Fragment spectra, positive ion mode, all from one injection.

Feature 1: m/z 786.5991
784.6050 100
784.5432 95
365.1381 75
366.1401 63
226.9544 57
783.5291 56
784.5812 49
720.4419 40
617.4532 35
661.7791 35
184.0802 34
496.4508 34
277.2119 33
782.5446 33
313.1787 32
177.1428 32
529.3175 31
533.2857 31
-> Ion formula probably C44H85NO8P+. This scan alone may not settle the call. It comes off at 8.1 min.

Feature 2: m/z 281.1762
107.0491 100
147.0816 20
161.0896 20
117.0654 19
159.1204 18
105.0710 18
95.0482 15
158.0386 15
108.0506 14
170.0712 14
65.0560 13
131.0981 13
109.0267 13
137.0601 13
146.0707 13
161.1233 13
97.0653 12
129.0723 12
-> Ion formula probably C16H25O4+. Some main peaks are unassigned, so the spectrum may be mixed. It comes off at 3.5 min.

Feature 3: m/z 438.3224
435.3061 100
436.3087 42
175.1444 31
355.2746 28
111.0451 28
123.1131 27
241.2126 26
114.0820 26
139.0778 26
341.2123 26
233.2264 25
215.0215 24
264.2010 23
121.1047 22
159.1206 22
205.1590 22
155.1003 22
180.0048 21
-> Ion formula probably C25H44NO5+. It comes off at 6.7 min.

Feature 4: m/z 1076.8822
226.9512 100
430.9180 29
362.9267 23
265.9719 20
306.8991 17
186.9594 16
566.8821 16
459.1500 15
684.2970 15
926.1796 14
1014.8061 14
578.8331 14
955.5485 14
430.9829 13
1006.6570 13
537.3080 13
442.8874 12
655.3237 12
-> Ion formula probably C66H119NNaO8+. This ion alone may not settle the call. Some main peaks are unassigned, so the spectrum may be mixed. It comes off at 9.7 min.

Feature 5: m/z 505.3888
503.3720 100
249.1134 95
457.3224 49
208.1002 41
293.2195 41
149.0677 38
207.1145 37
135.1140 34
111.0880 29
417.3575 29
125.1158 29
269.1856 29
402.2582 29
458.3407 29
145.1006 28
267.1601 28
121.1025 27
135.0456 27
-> Ion formula probably C31H53O5+. It comes off at 7.6 min.

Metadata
Source given for the study: LapTop
Acquired on: maXis
Study design: 47 runs from 96-well plate positions, measured on a maXis instrument.
Project: LapTop v2
